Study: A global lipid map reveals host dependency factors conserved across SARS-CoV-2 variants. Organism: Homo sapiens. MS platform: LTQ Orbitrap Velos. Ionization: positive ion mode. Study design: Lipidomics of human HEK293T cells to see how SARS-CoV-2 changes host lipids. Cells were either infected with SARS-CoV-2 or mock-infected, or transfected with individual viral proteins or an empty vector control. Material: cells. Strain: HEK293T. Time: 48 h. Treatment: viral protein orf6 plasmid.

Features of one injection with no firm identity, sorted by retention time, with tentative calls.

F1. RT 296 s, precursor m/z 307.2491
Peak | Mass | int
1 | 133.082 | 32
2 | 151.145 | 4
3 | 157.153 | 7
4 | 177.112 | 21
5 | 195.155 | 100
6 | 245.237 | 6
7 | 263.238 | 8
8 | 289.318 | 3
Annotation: Ion formula probably C16H35O5+. A better scan would help confirm this. Much of the strong signal is not assigned to this ion.

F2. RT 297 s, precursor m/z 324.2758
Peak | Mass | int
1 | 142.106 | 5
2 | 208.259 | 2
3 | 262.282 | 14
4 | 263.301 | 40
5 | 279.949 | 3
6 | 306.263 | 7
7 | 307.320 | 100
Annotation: Ion formula probably C16H38NO5+. This ion alone may not settle the call. Much of the strong signal is not assigned to this ion.

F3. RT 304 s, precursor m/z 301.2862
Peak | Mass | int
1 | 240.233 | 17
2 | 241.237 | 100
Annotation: Composition C17H37N2O2+; not identified further. A better scan would help confirm this. Much of the strong signal is not assigned to this ion.
